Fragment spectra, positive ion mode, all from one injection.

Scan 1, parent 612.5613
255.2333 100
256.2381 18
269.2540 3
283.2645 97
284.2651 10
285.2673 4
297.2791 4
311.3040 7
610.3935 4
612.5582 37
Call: No confident formula. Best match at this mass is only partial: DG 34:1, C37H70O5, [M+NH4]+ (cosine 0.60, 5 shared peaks). Eluted at 594 s.

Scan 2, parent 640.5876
90.9792 4
226.9486 3
255.2332 44 C16H31O2+
256.2354 8
283.2636 100 C18H35O2+
284.2680 22
311.2951 44 C20H39O2+
312.3006 10
638.7678 37
640.5889 38 C39H78NO5+ (precursor)
Call: Tentative composition C39H78NO5+. Eluted at 620 s.

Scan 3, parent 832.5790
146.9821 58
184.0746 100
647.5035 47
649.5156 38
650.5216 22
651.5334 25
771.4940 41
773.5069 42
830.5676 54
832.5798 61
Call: Neutral losses: C3H9N to 773.5069. No confident formula. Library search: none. Eluted at 578 s.

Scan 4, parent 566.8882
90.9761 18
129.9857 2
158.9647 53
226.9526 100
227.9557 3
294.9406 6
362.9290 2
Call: Reads as inorganic or metal-containing ion. Eluted at 640 s.

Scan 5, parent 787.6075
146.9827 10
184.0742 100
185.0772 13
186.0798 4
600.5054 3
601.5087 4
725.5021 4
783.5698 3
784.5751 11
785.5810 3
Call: Composition C44H85NO8P+; not identified further. Likely class: Glycerophospholipids. The selected precursor is its M+1 isotope peak. Eluted at 555 s.

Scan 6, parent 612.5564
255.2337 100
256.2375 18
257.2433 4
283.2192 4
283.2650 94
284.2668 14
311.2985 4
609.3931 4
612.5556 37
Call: Formula candidates: C37H74NO5+ 0.70. Assuming C37H74NO5+: assigned ions: 283.2650 C18H35O2+, 255.2337 C16H31O2+. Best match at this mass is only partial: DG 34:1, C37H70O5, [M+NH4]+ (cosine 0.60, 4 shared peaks). Eluted at 595 s.

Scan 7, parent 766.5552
86.0966 7 C5H12N+
146.9834 22
184.0744 100 C5H15NO4P+
185.0770 16
186.0788 9
583.4678 5
627.5375 5
707.4991 15
708.4878 5 C36H71NO10P+ (C4H10 lost)
766.5659 13 C40H81NO10P+ (precursor)
Call: Tentative composition C40H81NO10P+. A better scan would help confirm this. Eluted at 539 s.

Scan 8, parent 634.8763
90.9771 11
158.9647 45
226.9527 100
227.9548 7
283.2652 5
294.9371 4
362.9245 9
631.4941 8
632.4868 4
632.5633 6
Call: Reads as inorganic or metal-containing ion. Eluted at 636 s.

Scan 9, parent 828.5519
146.9826 100 C2H5NaO4P+
184.0743 41
645.4863 21
647.5010 84
648.5059 31
649.5168 66
771.4948 66 C43H73NaO8P+ (C3H7N lost)
772.4973 27
773.5086 60 C43H75NaO8P+ (C3H5N lost)
828.5527 25 C46H80NNaO8P+ (precursor)
Call: Tentative composition C46H80NNaO8P+. Eluted at 540 s.

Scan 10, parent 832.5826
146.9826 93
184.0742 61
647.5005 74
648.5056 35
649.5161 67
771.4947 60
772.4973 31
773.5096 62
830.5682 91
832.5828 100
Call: Neutral losses: C3H9N to 773.5096. No confident formula. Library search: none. Eluted at 543 s.

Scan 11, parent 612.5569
227.2004 3
255.2327 99 C16H31O2+
256.2363 19
257.2385 3
269.2482 3
283.2640 100 C18H35O2+
284.2691 20
311.2964 6 C20H39O2+
609.4202 3
612.5582 41 C37H74NO5+ (precursor)
Call: Tentative composition C37H74NO5+. Eluted at 643 s.

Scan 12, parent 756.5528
146.9825 36
184.0742 100 C5H15NO4P+
549.4880 5 C35H65O4+
551.5037 8 C35H67O4+
571.4706 8
573.4858 10
695.4626 9
697.4784 12
754.5363 12
756.5518 19 C42H79NO8P+ (precursor)
Call: Ion C42H79NO8P+, likely [M+H]+ of C42H78NO8P; structure open. Likely class: Glycerophospholipids. Eluted at 541 s.

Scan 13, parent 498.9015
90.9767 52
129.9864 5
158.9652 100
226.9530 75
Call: Reads as salt cluster ion (C7H3O10F6Na6+). Eluted at 653 s.

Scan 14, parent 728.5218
146.9825 78 C2H5NaO4P+
184.0742 100
523.4736 33
524.4797 11
545.4555 31 C33H62NaO4+ (C5H14NO4P lost)
546.4579 12
668.4982 10 C36H72NNaO6P+ (C2H4O2 lost)
669.4464 43 C35H67NaO8P+ (C3H9N lost)
670.4506 18
728.5216 56 C38H76NNaO8P+ (precursor)
Call: Tentative composition C38H76NNaO8P+. Likely class: Glycerophospholipids. Eluted at 540 s.

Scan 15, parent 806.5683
146.9827 100 C2H5NaO4P+
184.0745 100
621.4861 18
623.5018 36
625.5162 23
747.4957 37 C41H73NaO8P+ (C3H9N lost)
748.4987 19
749.5092 24 C41H75NaO8P+ (C3H7N lost)
804.5519 19
806.5681 59 C44H82NNaO8P+ (precursor)
Call: Tentative composition C44H82NNaO8P+. Likely class: Glycerophospholipids. Eluted at 572 s.

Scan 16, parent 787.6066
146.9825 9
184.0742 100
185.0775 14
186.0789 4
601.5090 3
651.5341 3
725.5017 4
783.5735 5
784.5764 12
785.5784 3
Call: Composition C44H85NO8P+; not identified further. Likely class: Glycerophospholipids. The selected precursor is its M+1 isotope peak. Eluted at 553 s.

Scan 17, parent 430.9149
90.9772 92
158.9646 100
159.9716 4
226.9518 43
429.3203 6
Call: Reads as salt cluster ion (C6H6O12Na7+). Eluted at 652 s.

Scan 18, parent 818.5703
146.9831 36 C2H5NaO4P+
184.0744 100
621.4891 15
647.5040 11
745.4797 15 C41H71NaO8P+ (C4H11N lost)
754.5336 10
761.4709 13
771.4933 10
804.5523 28 C44H80NNaO8P+ (CH2 lost)
805.5576 12
Call: Tentative composition C45H82NNaO8P+. Likely class: Glycerophospholipids. Eluted at 547 s.

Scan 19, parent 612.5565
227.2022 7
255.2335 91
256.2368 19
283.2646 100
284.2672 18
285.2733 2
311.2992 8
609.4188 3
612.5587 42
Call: Formula candidates: C37H74NO5+ 0.64. Assuming C37H74NO5+: peaks explained: 283.2646 C18H35O2+, 255.2335 C16H31O2+, 227.2022 C14H27O2+. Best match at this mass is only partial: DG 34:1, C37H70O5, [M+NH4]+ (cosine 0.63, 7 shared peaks). Eluted at 644 s.

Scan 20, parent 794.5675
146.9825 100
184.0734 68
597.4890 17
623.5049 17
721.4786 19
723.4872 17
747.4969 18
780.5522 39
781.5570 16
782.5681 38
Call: Composition C45H81NO8P+; not identified further. Eluted at 600 s.

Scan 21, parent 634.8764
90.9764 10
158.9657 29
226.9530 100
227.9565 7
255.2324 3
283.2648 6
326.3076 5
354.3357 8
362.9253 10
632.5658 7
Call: Reads as inorganic or metal-containing ion. Eluted at 642 s.

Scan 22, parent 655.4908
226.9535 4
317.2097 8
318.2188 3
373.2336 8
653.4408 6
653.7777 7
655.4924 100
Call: Tentative composition C39H68NaO6+. A better scan would help confirm this. Eluted at 623 s.

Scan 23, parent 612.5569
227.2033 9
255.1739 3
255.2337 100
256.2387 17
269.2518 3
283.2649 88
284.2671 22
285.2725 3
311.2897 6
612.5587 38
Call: Formula candidates: C37H74NO5+ 0.77. Assuming C37H74NO5+: assigned ions: 283.2649 C18H35O2+, 255.2337 C16H31O2+. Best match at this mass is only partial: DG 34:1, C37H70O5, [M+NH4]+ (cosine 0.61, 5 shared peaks). Eluted at 610 s.

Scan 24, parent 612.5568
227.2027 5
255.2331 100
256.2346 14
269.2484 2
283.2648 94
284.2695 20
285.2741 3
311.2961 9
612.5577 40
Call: Formula candidates: C37H74NO5+ 0.86. Assuming C37H74NO5+: fragments: 311.2961 C20H39O2+, 283.2648 C18H35O2+, 255.2331 C16H31O2+, 227.2027 C14H27O2+. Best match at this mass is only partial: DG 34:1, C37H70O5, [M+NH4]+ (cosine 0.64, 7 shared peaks). Eluted at 612 s.

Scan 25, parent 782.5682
146.9825 42
184.0742 100 C5H15NO4P+
577.5190 9 C37H69O4+
597.4854 13 C32H70O7P+ (C12H11NO lost)
599.5012 15
721.4791 13
723.4941 17
724.4974 7
780.5521 21
782.5682 38 C44H81NO8P+ (precursor)
Call: Tentative composition C44H81NO8P+. Likely class: Glycerophospholipids. Eluted at 557 s.

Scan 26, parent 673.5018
335.2230 8
336.2256 3
391.2501 5 C23H35O5+
671.4832 5
673.5052 100 C39H70NaO7+ (precursor)
Call: Ion C39H70NaO7+, likely [M+Na]+ of C39H70O7; structure open. A better scan would help confirm this. Eluted at 592 s.

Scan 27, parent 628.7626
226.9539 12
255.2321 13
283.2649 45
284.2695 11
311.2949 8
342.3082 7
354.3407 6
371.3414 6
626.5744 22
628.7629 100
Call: Reads as inorganic or metal-containing ion. A better scan would help confirm this. Eluted at 641 s.

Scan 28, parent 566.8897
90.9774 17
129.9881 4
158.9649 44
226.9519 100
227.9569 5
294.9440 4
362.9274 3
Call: Reads as inorganic or metal-containing ion. Eluted at 636 s.

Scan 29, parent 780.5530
146.9826 100 C2H5NaO4P+
184.0745 72
575.5051 21
597.4868 41
598.4905 18
599.5015 26
721.4792 43 C39H71NaO8P+ (C3H9N lost)
722.4828 19
723.4935 30 C39H73NaO8P+ (C3H7N lost)
780.5523 67 C42H80NNaO8P+ (precursor)
Call: A weak lead: PC 34:2, C42H80NO8P, [M+Na]+. Eluted at 564 s.

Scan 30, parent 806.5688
146.9825 100 C2H5NaO4P+
184.0745 32
601.5221 19
623.5018 49
624.5050 20
625.5157 26
747.4926 44 C41H73NaO8P+ (C3H9N lost)
748.4968 22
749.5107 30 C41H75NaO8P+ (C3H7N lost)
806.5665 61 C44H82NNaO8P+ (precursor)
Call: Tentative composition C44H82NNaO8P+. Likely class: Glycerophospholipids. Eluted at 603 s.

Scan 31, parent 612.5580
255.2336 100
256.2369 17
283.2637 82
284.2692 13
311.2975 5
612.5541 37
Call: Formula candidates: C37H74NO5+ 0.82. Assuming C37H74NO5+: main product ions: 311.2975 C20H39O2+, 283.2637 C18H35O2+, 255.2336 C16H31O2+. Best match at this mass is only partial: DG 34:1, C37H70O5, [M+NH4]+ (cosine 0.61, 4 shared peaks). Eluted at 591 s.

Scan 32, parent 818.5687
86.0970 9 C5H12N+
146.9825 28 C2H5NaO4P+
184.0742 100
621.4888 15
745.4797 16 C41H71NaO8P+ (C4H11N lost)
754.5349 8 C40H78NNaO8P+ (C5H4 lost)
761.4626 11
804.5518 26 C44H80NNaO8P+ (CH2 lost)
805.5560 13
816.5840 8
Call: Tentative composition C45H82NNaO8P+. Likely class: Glycerophospholipids. Eluted at 549 s.

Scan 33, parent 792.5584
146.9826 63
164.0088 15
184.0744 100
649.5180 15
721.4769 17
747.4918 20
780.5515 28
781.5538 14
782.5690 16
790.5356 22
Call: Composition C45H79NO8P+; not identified further. A better scan would help confirm this. Eluted at 569 s.

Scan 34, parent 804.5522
86.0972 11 C5H12N+
146.9826 64 C2H5NaO4P+
184.0743 53
599.5045 20
621.4861 90
622.4896 40
623.4929 9
745.4785 72 C41H71NaO8P+ (C3H9N lost)
746.4825 35
804.5524 100 C44H80NNaO8P+ (precursor)
Call: A weak lead: PC 36:4, C44H80NO8P, [M+Na]+. Eluted at 539 s.

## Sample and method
Source: Mus musculus
Acquired on: impact
Preparation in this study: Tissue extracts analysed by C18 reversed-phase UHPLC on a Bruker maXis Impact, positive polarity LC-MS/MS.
Treatment: Trichomonas colonization
Material: cervix
Method: C18 RP-UHPLC positive maXis Impact
